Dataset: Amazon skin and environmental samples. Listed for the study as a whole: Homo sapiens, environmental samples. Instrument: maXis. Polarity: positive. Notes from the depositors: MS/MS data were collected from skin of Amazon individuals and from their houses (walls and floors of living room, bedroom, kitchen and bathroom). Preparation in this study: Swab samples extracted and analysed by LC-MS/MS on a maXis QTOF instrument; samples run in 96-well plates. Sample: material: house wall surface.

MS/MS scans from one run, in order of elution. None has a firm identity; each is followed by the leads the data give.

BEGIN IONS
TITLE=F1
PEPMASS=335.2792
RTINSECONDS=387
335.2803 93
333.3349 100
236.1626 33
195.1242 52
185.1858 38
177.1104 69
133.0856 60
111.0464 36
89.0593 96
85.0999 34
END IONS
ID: Best ion formula, uncertain: C18H39O5+. This scan alone may not settle the call.

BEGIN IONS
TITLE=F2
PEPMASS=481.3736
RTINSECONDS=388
467.3570 4 C24H51O8+ (loss of CH2)
328.2050 16
327.2018 100 C14H31O8+
283.1740 4
239.1484 4 C10H23O6+
221.1392 7 C10H21O5+
178.1168 4
177.1121 12 C8H17O4+
133.0863 40 C6H13O3+
89.0598 16 C4H9O2+
END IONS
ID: Best ion formula, uncertain: C25H53O8+. Confidence 0.67.

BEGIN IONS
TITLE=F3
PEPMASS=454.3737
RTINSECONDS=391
454.3748 53 C23H52NO7+ precursor
439.3558 11
437.3499 27 C23H49O7+ (loss of NH3)
377.3267 15 C21H45O5+ (loss of C2H7NO2)
284.1784 9
283.1755 100 C12H27O7+
177.1156 10 C11H15NO+•
133.0867 30 C6H13O3+
113.0983 8
89.0585 15
END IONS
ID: Best ion formula, uncertain: C23H52NO7+. Confidence 0.57.
Chance of each structure for C23H48O7 [M+NH4]+: 13% CCCCCCCCCCCOCCOCCOCCOCCOCCOCCO | 7% CCCCCCC(CCCC)OCCOCCOCCOCCOCCOCCO | 80% other

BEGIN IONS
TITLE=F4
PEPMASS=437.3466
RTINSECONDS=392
437.3512 14 C23H49O7+ precursor
284.1797 12
283.1750 100 C12H27O7+
239.1454 14
189.1617 8
178.1150 8
177.1110 14 C8H17O4+
133.0851 18 C6H13O3+
111.0799 8 C7H11O+
89.0602 13 C4H9O2+
END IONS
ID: Best ion formula, uncertain: C23H49O7+. This scan alone may not settle the call. Confidence 0.79.
Chance of each structure for C23H48O7 [M+H]+: 9% CCCCCCCCCCCOCCOCCOCCOCCOCCOCCO | 5% CCCCCCC(CCCC)OCCOCCOCCOCCOCCOCCO | 86% other

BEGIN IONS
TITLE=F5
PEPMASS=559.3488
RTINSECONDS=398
541.3350 39 C29H49O9+ (loss of H2O)
415.2320 73 C21H35O8+
397.2208 41 C21H33O7+
372.2509 21
371.2438 78 C20H35O6+
245.1366 18
227.1280 100 C12H19O4+
189.1114 25 C9H17O4+
171.1022 33 C9H15O3+
125.0965 21 C8H13O+
END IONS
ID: Best ion formula, uncertain: C29H51O10+.

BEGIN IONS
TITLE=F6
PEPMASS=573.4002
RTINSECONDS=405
573.3978 100 C31H57O9+ precursor
447.2609 21 C22H39O9+
335.2582 15 C21H35O3+
291.2321 32 C19H31O2+
247.2044 26 C17H27O+
177.1121 34
165.0901 20 C10H13O2+
133.0858 51
121.0650 11 C8H9O+
89.0602 21
END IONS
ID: C31H57O9+; most likely C31H56O9 as [M+H]+. No structure assigned. Confidence 0.80.
Chance of each structure for C31H56O9 [M+H]+: 18% CCCCCCC(C)(C)c1ccc(OCCOCCOCCOCCOCCOCCOCCOCCO)cc1 | 15% CCCCCCCCCc1ccc(OCCOCCOCCOCCOCCOCCOCCOCCO)cc1 | 67% other

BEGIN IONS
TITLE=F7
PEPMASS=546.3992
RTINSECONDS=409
546.3988 100 C29H56NO8+ precursor
530.3777 15
529.3743 61 C29H53O8+ (loss of NH3)
465.3745 14
403.2352 13 C20H35O8+
291.2308 23 C19H31O2+
247.2054 12 C17H27O+
177.1129 13
165.0902 13 C10H13O2+
133.0868 26
END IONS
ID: [M+NH4]+ of C29H52O8; a weak lead is CCCCCCCCCc1ccc(OCCOCCOCCOCCOCCOCCOCCO)cc1 or something close to it. Confidence 0.51.
Chance of each structure for C29H52O8 [M+NH4]+: 39% CCCCCCCCCc1ccc(OCCOCCOCCOCCOCCOCCOCCO)cc1 | 22% CCCCCCC(C)(C)c1ccc(OCCOCCOCCOCCOCCOCCOCCO)cc1 | 4% CCC(C)CCC(CC)c1ccc(OCCOCCOCCOCCOCCOCCOCCO)cc1 | 35% other

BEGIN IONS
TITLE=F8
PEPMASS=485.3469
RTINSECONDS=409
485.3473 100 C27H49O7+ precursor
360.2110 14
359.2069 62 C18H31O7+
335.2554 12
291.2333 17 C19H31O2+
177.1112 15
165.0900 21 C10H13O2+
133.0853 49
121.0642 27 C8H9O+
89.0590 24
END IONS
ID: C27H49O7+; most likely C27H48O7 as [M+H]+. No structure assigned. Class: Benzene and substituted derivatives. Confidence 0.88.
Chance of each structure for C27H48O7 [M+H]+: 26% CCCCCCC(C)(C)c1ccc(OCCOCCOCCOCCOCCOCCO)cc1 | 5% CCCCCCCCCc1ccc(OCCOCCOCCOCCOCCOCCO)cc1 | 69% other

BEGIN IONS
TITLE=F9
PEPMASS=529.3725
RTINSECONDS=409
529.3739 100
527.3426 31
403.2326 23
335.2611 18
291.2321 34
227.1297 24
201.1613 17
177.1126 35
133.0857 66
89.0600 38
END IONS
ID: Best ion formula, uncertain: C29H53O8+. This scan alone may not settle the call.

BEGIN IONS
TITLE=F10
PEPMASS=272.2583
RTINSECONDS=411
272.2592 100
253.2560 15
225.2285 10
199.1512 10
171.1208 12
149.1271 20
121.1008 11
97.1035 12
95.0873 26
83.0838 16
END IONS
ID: Best ion formula, uncertain: C16H34NO2+. Some main peaks are unassigned, so the spectrum may be mixed.

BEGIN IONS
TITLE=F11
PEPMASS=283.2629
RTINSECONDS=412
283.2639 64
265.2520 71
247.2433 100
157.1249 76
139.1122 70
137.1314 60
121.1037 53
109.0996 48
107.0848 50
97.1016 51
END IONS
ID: C18H35O2+; most likely C18H34O2 as [M+H]+. No structure assigned.

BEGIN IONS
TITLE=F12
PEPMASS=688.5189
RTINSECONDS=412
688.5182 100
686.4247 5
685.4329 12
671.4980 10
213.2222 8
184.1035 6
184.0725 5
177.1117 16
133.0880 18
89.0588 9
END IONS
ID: Best ion formula, uncertain: C34H74NO12+.

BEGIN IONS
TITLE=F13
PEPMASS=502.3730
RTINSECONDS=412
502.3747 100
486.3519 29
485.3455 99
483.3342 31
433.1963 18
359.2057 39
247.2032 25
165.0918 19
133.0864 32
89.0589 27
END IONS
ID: Best ion formula, uncertain: C27H52NO7+.

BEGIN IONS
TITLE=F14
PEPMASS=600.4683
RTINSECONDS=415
600.4679 100 C30H66NO10+ precursor
597.3914 6
584.4436 11
583.4404 30 C30H63O10+ (loss of NH3)
539.4068 7
301.2757 5
257.2488 5 C16H33O2+
177.1111 23 C8H17O4+
133.0861 36 C6H13O3+
89.0593 10 C4H9O2+
END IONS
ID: [M+NH4]+ of C30H62O10; probably Polidocanol, CCCCCCCCCCCCOCCOCCOCCOCCOCCOCCOCCOCCOCCO or a near isomer. Class: Organooxygen compounds. Confidence 0.78.
Chance of each structure for C30H62O10 [M+NH4]+: 78% Polidocanol, CCCCCCCCCCCCOCCOCCOCCOCCOCCOCCOCCOCCOCCO | 22% other

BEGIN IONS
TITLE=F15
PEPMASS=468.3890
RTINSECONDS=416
468.3885 40 C24H54NO7+ precursor
453.3717 5
452.3669 24
451.3631 100 C24H51O7+ (loss of NH3)
283.1746 10 C12H27O7+
257.2475 4
239.1503 4
177.1121 9
133.0864 21
89.0594 10
END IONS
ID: [M+NH4]+ of C24H50O7; a weak lead is Hexaethylene glycol monododecyl ether, CCCCCCCCCCCCOCCOCCOCCOCCOCCOCCO or something close to it. Class: Organooxygen compounds. Confidence 0.69.
Chance of each structure for C24H50O7 [M+NH4]+: 69% Hexaethylene glycol monododecyl ether, CCCCCCCCCCCCOCCOCCOCCOCCOCCOCCO | 31% other
